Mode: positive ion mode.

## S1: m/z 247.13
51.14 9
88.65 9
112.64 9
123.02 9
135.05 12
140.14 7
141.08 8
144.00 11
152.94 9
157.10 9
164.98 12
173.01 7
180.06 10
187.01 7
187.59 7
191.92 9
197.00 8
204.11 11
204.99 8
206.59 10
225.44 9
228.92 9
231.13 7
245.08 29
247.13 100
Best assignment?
Best ion formula, uncertain: C10H19N2O5+. The call may need more than this one scan. Eluted at 227 s.

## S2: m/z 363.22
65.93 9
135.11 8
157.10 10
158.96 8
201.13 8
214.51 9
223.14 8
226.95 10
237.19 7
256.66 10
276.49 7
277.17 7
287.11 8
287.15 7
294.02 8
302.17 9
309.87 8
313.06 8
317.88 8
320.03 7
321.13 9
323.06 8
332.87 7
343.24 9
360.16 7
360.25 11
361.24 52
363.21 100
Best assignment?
Best ion formula, uncertain: C19H32NaO5+. This ion alone may not settle the call. Eluted at 345 s.

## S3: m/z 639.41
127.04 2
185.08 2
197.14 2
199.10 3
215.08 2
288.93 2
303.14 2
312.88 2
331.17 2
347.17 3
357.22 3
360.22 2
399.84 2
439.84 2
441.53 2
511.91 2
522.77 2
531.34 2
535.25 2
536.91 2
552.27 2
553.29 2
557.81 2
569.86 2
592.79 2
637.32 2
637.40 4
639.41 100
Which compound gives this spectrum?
Best ion formula, uncertain: C33H60NaO10+. This ion alone may not settle the call. Eluted at 400 s.

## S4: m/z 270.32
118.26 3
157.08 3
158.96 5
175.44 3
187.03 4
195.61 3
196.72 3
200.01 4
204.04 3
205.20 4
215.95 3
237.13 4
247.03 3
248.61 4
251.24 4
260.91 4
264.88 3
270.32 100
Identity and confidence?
Best ion formula, uncertain: C18H40N+. This scan alone may not settle the call. Eluted at 415 s.

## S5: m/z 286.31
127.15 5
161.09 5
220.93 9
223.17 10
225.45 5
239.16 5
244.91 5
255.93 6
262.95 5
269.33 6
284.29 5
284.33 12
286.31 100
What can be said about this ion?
Ion formula C18H40NO+; adduct and structure open. This scan alone may not settle the call. Eluted at 421 s.

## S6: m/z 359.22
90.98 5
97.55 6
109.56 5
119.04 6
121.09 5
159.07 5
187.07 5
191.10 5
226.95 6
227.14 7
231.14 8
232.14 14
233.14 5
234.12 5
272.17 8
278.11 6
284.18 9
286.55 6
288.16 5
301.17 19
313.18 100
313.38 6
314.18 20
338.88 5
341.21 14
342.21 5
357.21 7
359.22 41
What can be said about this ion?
Best ion formula, uncertain: C20H32NaO4+. This ion alone may not settle the call. Eluted at 425 s.

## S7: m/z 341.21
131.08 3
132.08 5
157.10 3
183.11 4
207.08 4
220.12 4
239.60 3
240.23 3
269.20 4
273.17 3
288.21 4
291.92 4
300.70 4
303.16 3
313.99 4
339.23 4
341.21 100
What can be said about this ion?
Best ion formula, uncertain: C20H30NaO3+. This ion alone may not settle the call. Eluted at 432 s.

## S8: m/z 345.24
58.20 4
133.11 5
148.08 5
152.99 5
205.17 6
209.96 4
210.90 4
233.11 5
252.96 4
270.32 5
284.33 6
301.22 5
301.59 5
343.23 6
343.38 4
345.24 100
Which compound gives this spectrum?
Best ion formula, uncertain: C22H33O3+. This scan alone may not settle the call. Eluted at 447 s.

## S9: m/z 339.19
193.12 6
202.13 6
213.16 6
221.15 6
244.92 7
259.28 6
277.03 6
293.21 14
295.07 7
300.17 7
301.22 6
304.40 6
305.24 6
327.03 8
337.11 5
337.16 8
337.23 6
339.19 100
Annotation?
Best ion formula, uncertain: C20H28NaO3+. This ion alone may not settle the call. Eluted at 448 s.

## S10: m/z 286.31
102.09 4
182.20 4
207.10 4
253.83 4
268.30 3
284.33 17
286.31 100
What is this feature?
Best ion formula, uncertain: C18H40NO+. This scan alone may not settle the call. Eluted at 453 s.

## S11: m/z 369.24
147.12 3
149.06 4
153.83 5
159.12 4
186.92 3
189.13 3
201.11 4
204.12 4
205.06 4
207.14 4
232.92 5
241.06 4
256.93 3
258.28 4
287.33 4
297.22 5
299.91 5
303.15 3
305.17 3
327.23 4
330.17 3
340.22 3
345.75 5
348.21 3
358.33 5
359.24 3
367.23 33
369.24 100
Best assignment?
Ion formula C22H34NaO3+; adduct and structure open. This scan alone may not settle the call. Eluted at 457 s.

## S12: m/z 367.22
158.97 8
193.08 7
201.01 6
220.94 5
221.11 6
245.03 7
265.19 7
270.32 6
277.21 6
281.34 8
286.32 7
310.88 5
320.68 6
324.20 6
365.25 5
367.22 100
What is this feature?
Best ion formula, uncertain: C22H32NaO3+. This ion alone may not settle the call. Eluted at 460 s.

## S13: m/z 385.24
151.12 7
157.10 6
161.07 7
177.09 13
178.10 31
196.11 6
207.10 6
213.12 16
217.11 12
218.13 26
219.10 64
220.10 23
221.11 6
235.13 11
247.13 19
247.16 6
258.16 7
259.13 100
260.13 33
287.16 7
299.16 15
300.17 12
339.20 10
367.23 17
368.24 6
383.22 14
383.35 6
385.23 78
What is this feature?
Best ion formula, uncertain: C22H34NaO4+. This scan alone may not settle the call. Eluted at 461 s.

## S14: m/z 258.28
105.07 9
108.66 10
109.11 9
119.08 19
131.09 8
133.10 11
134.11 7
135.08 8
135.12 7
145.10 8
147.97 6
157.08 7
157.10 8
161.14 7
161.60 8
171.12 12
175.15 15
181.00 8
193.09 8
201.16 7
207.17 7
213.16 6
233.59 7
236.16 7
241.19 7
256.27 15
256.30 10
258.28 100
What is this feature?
Best ion formula, uncertain: C16H36NO+. This scan alone may not settle the call. Eluted at 470 s.

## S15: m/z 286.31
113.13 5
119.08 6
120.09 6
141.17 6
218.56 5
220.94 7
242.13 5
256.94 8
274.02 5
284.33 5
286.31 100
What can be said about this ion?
Best ion formula, uncertain: C18H40NO+. This scan alone may not settle the call. Eluted at 515 s.

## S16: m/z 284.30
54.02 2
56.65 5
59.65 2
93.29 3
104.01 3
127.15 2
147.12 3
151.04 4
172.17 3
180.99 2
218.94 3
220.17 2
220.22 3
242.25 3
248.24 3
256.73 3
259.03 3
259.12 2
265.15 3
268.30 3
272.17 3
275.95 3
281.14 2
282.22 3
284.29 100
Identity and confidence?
Best ion formula, uncertain: C18H38NO+. This scan alone may not settle the call. Eluted at 547 s.

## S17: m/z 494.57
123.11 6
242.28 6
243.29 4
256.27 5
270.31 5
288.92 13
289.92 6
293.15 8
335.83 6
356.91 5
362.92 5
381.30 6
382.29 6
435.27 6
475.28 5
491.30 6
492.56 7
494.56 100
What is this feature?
Best ion formula, uncertain: C34H72N+. This scan alone may not settle the call. Eluted at 549 s.

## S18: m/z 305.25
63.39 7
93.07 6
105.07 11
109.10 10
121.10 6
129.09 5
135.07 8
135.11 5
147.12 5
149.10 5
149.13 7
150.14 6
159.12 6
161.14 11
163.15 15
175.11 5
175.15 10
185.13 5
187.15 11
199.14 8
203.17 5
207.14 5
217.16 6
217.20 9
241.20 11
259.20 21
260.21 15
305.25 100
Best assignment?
Ion formula C20H33O2+; adduct and structure open. This scan alone may not settle the call. Eluted at 550 s.

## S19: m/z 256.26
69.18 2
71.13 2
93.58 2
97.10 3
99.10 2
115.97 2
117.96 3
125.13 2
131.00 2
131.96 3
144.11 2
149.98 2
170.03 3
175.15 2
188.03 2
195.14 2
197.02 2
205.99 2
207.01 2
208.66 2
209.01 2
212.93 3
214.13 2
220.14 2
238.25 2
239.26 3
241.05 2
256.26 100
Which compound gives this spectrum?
Best ion formula, uncertain: C16H34NO+. This scan alone may not settle the call. Eluted at 560 s.

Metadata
Organism or sample type: Cyanobacteria
Mass spectrometer: maXis
Preparation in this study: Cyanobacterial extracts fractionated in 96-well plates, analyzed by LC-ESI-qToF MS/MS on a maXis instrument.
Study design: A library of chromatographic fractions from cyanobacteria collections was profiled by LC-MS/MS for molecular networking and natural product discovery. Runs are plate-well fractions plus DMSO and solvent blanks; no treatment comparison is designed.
Method: LC-ESI-qToF MS/MS, maXis
Dataset: Cyanobacteria
